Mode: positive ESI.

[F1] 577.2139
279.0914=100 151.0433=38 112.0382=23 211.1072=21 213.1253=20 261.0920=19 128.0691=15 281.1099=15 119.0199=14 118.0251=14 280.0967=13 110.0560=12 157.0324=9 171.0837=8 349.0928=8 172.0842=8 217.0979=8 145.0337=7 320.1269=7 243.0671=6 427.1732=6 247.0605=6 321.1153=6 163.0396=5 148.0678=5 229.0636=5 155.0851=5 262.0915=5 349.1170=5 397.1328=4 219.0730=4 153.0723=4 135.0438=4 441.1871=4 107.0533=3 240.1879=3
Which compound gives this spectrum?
Ion formula probably C35H33N2O4S+.
Possible structures for C35H32N2O4S [M+H]+ (probability): O=C(O)CC1COc2cc(OCc3ccc(CN(CCc4ccccc4)c4nc(-c5ccccc5)cs4)cc3)ccc21, p=39%; other, p=61%
Peak formulas, by exact mass: 112.0382 C5H6NO2+; 128.0691 C6H10NO2+; 151.0433 C5H11O3S+; 153.0723 C9H13S+; 155.0851 C12H11+; 157.0324 C7H9O2S+; 163.0396 C9H7O3+; 171.0837 C9H15OS+; 211.1072 C10H15N2O3+; 213.1253 C15H17O+; 217.0979 C12H13N2O2+; 262.0915 C14H16NO2S+; 279.0914 C20H11N2+; 281.1099 C17H17N2S+; 320.1269 C20H18NO3+; 321.1153 C17H21O4S+; 349.1170 C20H17N2O4+; 427.1732 C28H27O2S+

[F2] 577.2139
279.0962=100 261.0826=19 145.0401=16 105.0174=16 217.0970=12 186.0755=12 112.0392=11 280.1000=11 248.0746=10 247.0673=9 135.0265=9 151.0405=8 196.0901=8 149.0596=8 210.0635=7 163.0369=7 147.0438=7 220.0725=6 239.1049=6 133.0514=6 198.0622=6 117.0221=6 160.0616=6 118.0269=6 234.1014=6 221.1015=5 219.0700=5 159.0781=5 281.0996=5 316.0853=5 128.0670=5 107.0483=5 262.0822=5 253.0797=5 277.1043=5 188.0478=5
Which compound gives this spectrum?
By mass alone: 112.0392 C5H6NO2+, 105.0174 C3H5O4+.

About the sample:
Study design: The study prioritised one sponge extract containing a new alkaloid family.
Method: UPLC-QTOF MS/MS, Agilent 6545
Run type: standard
Title: Marine Specimens Lab
